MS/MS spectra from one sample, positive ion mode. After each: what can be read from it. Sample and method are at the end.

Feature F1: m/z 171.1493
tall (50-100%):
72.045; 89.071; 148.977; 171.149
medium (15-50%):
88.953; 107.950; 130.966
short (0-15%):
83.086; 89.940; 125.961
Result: Best ion formula, uncertain: C9H19N2O+. Retention 4.1 min.

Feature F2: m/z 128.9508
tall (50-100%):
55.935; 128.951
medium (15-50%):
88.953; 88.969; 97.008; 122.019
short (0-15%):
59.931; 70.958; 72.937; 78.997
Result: Reads as inorganic or metal-containing ion. Confidence 0.80. Retention 4.1 min.

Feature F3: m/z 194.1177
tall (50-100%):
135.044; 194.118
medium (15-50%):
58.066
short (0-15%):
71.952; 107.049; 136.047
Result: Tentatively (4-carboxyphenyl)methyl-trimethylazanium, C[N+](C)(C)Cc1ccc(C(=O)O)cc1 (C11H16NO2, [M]+). Confidence 0.58. Retention 4.1 min.
Structure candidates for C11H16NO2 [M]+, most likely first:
0.58 (4-carboxyphenyl)methyl-trimethylazanium, C[N+](C)(C)Cc1ccc(C(=O)O)cc1
0.06 (3-carboxyphenyl)methyl-trimethylazanium, C[N+](C)(C)Cc1cccc(C(=O)O)c1
0.36 none of these
Fragment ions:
58.066 = C3H8N+ (loss of C8H8O2)
107.049 = C7H7O+ (loss of C4H9NO)
135.044 = C8H7O2+ (loss of C3H9N)
194.118 = C11H16NO2+ (precursor)

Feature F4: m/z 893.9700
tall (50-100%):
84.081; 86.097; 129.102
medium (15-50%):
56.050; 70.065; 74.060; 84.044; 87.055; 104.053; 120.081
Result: Low-mass fragments fit 129.102 C6H13N2O+, 120.081 C8H10N+, 87.055 C3H7N2O+, 86.097 C5H12N+, 84.081 C5H10N+, 84.044 C4H6NO+, 74.060 C3H8NO+, 70.065 C4H8N+, 56.050 C3H6N+. Commonly read as 120.081 (phenylalanine immonium), 86.097 (leucine or isoleucine immonium), 84.081 (lysine or pipecolate immonium), though other structures fit. Retention 4.1 min.

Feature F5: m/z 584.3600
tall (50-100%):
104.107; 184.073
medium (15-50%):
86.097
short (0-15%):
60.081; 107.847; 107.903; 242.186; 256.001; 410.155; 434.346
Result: Low-mass fragments fit 104.107 C5H14NO+, 86.097 C5H12N+, 60.081 C3H10N+. Commonly read as 104.107 (choline), though other structures fit. Tentative formulas, best first: C34H50NO7+ (score 0.14, explains 73%). Retention 4.2 min.

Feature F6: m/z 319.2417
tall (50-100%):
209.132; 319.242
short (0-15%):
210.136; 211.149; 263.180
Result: Best ion formula, uncertain: C24H31+. Possibly formed in the source. Confidence 0.70. Retention 4.2 min.
Fragment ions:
209.132 = C16H17+ (loss of C8H14)
211.149 = C16H19+ (loss of C8H12)
263.180 = C20H23+ (loss of C4H8)
319.242 = C24H31+ (precursor)

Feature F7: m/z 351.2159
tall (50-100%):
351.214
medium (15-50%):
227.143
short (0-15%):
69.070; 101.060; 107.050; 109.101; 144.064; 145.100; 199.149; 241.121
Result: Low-mass fragments fit 145.100 C11H13+, 109.101 C8H13+, 107.050 C7H7O+, 69.070 C5H9+. Retention 4.2 min.

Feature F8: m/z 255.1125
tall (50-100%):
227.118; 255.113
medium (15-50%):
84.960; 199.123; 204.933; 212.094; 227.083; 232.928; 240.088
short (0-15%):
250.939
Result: C15H15N2O2+; most likely C15H14N2O2 as [M+H]+. No structure assigned. Retention 4.3 min.

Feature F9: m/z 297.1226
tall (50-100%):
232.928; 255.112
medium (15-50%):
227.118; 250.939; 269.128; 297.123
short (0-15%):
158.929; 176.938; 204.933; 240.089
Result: Best ion formula, uncertain: C17H17N2O3+. Another ion of the same compound would help confirm this. Confidence 0.68. Retention 4.3 min.
Fragment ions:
227.118 = C14H15N2O+ (loss of C3H2O2)
255.112 = C15H15N2O2+ (loss of C2H2O)
269.128 = C16H17N2O2+ (loss of CO)
297.123 = C17H17N2O3+ (precursor)

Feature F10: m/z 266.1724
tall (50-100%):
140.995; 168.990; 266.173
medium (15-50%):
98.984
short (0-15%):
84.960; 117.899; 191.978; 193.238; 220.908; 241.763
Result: Best ion formula, uncertain: C13H25NNaO3+. Another ion of the same compound would help confirm this. Retention 4.3 min.

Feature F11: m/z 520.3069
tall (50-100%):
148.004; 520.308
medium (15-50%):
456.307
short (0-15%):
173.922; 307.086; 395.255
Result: Best ion formula, uncertain: C27H47NNaO5S+. Class: Steroids and steroid derivatives. Confidence 0.88. Retention 4.3 min.
Structure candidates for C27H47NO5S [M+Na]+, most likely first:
0.06 CC(CCCC(=O)NCCS(=O)(=O)O)C1CCC2C3CCC4CC(O)CCC4(C)C3CCC12C (in silico)
0.06 CC1CCC2(C)C(C1)CC(O)C1C2CCC2(C)C(C(C)CCC(=O)NCCS(=O)(=O)O)CCC12
0.04 CC(CCC(=O)NCCS(=O)(=O)O)C1CCC2C3CC(C)C4CC(O)CCC4(C)C3CCC12C
0.04 CC(CC(C)C1CCC2C3CCC4CC(O)CCC4(C)C3CCC12C)C(=O)NCCS(=O)(=O)O
0.80 none of these
Fragment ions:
456.307 = C26H43NNaO4+ (loss of CH4OS)
520.308 = C27H47NNaO5S+ (precursor)

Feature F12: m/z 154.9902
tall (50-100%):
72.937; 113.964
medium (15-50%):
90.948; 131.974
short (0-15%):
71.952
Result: Reads as inorganic or metal-containing ion. Confidence 0.80. Retention 4.4 min.

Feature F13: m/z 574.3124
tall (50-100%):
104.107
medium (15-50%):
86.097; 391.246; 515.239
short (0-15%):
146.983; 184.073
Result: Tentatively the lipid LPC 18:2;O2 (C26H50NO9P, [M+Na]+). Confidence 0.80. Retention 4.4 min.
Fragment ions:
86.097 = C5H12N+
104.107 = C5H14NO+
146.983 = C2H5NaO4P+
391.246 = C21H36NaO5+ (loss of C5H14NO4P)
515.239 = C23H41NaO9P+ (loss of C3H9N)

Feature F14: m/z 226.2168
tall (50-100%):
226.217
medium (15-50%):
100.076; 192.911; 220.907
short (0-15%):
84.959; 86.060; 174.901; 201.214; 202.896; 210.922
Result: Composition C14H28NO+; not identified further. This scan alone may not settle the call. Retention 4.4 min.

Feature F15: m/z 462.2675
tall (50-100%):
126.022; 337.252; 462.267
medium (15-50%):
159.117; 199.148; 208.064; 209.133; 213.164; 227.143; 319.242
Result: Best ion formula, uncertain: C26H40NO4S+. Confidence 0.64. Retention 4.4 min.
Fragment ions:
126.022 = C2H8NO3S+
159.117 = C12H15+
199.148 = C15H19+
208.064 = C7H14NO4S+
209.133 = C16H17+
213.164 = C16H21+
227.143 = C16H19O+
319.242 = C24H31+ (loss of C2H9NO4S)
337.252 = C24H33O+ (loss of C2H7NO3S)
462.267 = C26H40NO4S+ (precursor)

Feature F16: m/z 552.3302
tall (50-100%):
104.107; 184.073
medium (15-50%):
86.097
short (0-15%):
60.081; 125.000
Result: Tentatively the lipid LPC 18:2;O2 (C26H50NO9P, [M+H]+). Confidence 0.91. Retention 4.5 min.
Fragment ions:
60.081 = C3H10N+
86.097 = C5H12N+
104.107 = C5H14NO+
125.000 = C2H6O4P+
184.073 = C5H15NO4P+

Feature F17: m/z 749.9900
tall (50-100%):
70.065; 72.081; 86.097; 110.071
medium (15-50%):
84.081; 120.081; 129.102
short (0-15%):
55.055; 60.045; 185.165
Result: Low-mass fragments fit 129.102 C6H13N2O+, 120.081 C8H10N+, 110.071 C5H8N3+, 86.097 C5H12N+, 84.081 C5H10N+, 72.081 C4H10N+, 70.065 C4H8N+, 60.045 C2H6NO+, 55.055 C4H7+. Commonly read as 120.081 (phenylalanine immonium), 110.071 (histidine immonium), 86.097 (leucine or isoleucine immonium), though other structures fit. Retention 4.5 min.

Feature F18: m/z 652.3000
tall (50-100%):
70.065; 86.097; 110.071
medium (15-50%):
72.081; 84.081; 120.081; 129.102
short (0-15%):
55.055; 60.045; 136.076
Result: Low-mass fragments fit 136.076 C8H10NO+, 129.102 C6H13N2O+, 120.081 C8H10N+, 110.071 C5H8N3+, 86.097 C5H12N+, 84.081 C5H10N+, 72.081 C4H10N+, 70.065 C4H8N+, 60.045 C2H6NO+, 55.055 C4H7+. Commonly read as 120.081 (phenylalanine immonium), 110.071 (histidine immonium), 86.097 (leucine or isoleucine immonium), though other structures fit. Retention 4.5 min.

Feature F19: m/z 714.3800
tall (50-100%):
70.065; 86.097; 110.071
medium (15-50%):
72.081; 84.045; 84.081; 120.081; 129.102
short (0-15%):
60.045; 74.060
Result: Low-mass fragments fit 120.081 C8H10N+, 110.071 C5H8N3+, 86.097 C5H12N+, 84.081 C5H10N+, 84.045 C4H6NO+, 74.060 C3H8NO+, 72.081 C4H10N+, 70.065 C4H8N+, 60.045 C2H6NO+. Commonly read as 120.081 (phenylalanine immonium), 110.071 (histidine immonium), 86.097 (leucine or isoleucine immonium), though other structures fit. Retention 4.5 min.

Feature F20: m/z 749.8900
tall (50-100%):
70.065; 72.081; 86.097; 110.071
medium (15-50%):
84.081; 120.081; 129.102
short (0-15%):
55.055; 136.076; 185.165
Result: Low-mass fragments fit 136.076 C8H10NO+, 129.102 C6H13N2O+, 120.081 C8H10N+, 110.071 C5H8N3+, 86.097 C5H12N+, 84.081 C5H10N+, 72.081 C4H10N+, 70.065 C4H8N+, 55.055 C4H7+. Commonly read as 120.081 (phenylalanine immonium), 110.071 (histidine immonium), 86.097 (leucine or isoleucine immonium), though other structures fit. Retention 4.5 min.

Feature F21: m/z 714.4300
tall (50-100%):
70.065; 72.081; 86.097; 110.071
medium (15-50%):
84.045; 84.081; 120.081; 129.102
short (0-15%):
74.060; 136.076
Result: Low-mass fragments fit 129.102 C6H13N2O+, 120.081 C8H10N+, 110.071 C5H8N3+, 86.097 C5H12N+, 84.081 C5H10N+, 84.045 C4H6NO+, 74.060 C3H8NO+, 72.081 C4H10N+, 70.065 C4H8N+. Commonly read as 120.081 (phenylalanine immonium), 110.071 (histidine immonium), 86.097 (leucine or isoleucine immonium), though other structures fit. Retention 4.6 min.

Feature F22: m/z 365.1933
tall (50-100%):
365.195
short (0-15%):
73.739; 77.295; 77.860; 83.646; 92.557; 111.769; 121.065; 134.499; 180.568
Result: Best ion formula, uncertain: C18H30NaO6+. Another ion of the same compound would help confirm this. Retention 4.7 min.

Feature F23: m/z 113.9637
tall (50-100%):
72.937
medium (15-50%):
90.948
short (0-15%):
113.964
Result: Reads as inorganic or metal-containing ion. Confidence 0.80. Retention 4.7 min.

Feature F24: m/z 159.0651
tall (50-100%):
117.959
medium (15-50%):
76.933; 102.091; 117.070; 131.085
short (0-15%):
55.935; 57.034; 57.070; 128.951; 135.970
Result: Best ion formula, uncertain: C7H11O4+. This scan alone may not settle the call. Retention 4.7 min.

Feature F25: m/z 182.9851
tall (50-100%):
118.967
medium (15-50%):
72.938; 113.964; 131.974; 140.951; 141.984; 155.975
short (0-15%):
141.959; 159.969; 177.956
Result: Reads as inorganic or metal-containing ion. Confidence 0.80. Retention 4.7 min.

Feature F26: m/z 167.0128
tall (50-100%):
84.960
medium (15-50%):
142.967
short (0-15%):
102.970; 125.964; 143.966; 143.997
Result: Reads as inorganic or metal-containing ion. Confidence 0.80. Retention 4.8 min.

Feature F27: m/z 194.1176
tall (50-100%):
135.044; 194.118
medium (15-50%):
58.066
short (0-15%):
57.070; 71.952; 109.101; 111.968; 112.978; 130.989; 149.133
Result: C11H16NO2+; most likely C11H16NO2 as [M]+. No structure assigned. Confidence 0.81. Retention 4.8 min.
Structure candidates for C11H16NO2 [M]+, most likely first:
0.46 (4-carboxyphenyl)methyl-trimethylazanium, C[N+](C)(C)Cc1ccc(C(=O)O)cc1
0.54 none of these
Fragment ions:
57.070 = C4H9+ (loss of C7H7NO2)
58.066 = C3H8N+ (loss of C8H8O2)
109.101 = C8H13+ (loss of C3H3NO2)
135.044 = C8H7O2+ (loss of C3H9N)
194.118 = C11H16NO2+ (precursor)

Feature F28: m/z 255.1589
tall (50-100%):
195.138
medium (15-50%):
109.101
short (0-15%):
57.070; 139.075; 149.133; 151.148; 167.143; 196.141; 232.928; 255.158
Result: C14H23O4+; most likely C14H22O4 as [M+H]+. No structure assigned. Confidence 0.89. Retention 4.8 min.
Fragment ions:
57.070 = C4H9+ (loss of C10H14O4)
109.101 = C8H13+ (loss of C6H10O4)
139.075 = C8H11O2+ (loss of C6H12O2)
149.133 = C11H17+ (loss of C3H6O4)
151.148 = C11H19+ (loss of C3H4O4)
167.143 = C11H19O+ (loss of C3H4O3)
195.138 = C12H19O2+ (loss of C2H4O2)
255.158 = C14H23O4+ (precursor)

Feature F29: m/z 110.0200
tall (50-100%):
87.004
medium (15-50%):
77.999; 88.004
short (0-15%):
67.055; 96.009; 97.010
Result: Reads as magnesium adduct ion (MgC2H4N3O+). Confidence 0.91. Retention 4.8 min.

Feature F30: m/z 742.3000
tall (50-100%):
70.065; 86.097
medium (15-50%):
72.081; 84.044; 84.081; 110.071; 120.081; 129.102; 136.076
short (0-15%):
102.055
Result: Low-mass fragments fit 129.102 C6H13N2O+, 120.081 C8H10N+, 110.071 C5H8N3+, 102.055 C4H8NO2+, 86.097 C5H12N+, 84.081 C5H10N+, 84.044 C4H6NO+, 72.081 C4H10N+, 70.065 C4H8N+. Commonly read as 120.081 (phenylalanine immonium), 110.071 (histidine immonium), 86.097 (leucine or isoleucine immonium), though other structures fit. Tentative formulas, best first: C28H48N5O18+ (score 0.29, explains 100%). Retention 4.8 min.

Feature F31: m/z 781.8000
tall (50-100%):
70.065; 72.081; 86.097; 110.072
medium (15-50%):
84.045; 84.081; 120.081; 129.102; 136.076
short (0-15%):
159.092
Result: Low-mass fragments fit 159.092 C10H11N2+, 136.076 C8H10NO+, 129.102 C6H13N2O+, 120.081 C8H10N+, 86.097 C5H12N+, 84.081 C5H10N+, 84.045 C4H6NO+, 72.081 C4H10N+, 70.065 C4H8N+. Commonly read as 136.076 (tyrosine immonium), 120.081 (phenylalanine immonium), 86.097 (leucine or isoleucine immonium), though other structures fit. Retention 4.8 min.

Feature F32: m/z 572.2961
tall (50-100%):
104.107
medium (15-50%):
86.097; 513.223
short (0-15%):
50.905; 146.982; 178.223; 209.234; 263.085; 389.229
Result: Best ion formula, uncertain: C26H48NNaO9P+. Confidence 0.56. Retention 4.8 min.
Fragment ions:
86.097 = C5H12N+
104.107 = C5H14NO+
146.982 = C2H5NaO4P+
513.223 = C23H39NaO9P+ (loss of C3H9N)

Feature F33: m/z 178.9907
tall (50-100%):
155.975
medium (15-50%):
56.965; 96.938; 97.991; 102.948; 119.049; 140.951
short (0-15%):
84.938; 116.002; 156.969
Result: Reads as inorganic or metal-containing ion. Confidence 0.80. Retention 4.8 min.

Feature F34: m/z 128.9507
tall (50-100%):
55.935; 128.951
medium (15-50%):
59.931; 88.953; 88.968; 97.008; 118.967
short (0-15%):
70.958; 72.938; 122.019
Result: Reads as inorganic or metal-containing ion. Confidence 0.80. Retention 4.9 min.

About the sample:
Source: Mus musculus
MS platform: Q Exactive
Preparation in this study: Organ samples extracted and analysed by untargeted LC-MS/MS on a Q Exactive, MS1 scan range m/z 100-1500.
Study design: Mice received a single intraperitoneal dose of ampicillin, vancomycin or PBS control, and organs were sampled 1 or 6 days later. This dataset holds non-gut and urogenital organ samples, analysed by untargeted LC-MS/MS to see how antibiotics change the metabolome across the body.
Run details: sex: female; material: blood
Dataset: ABX 3D Mouse Plates 22-28
Accession: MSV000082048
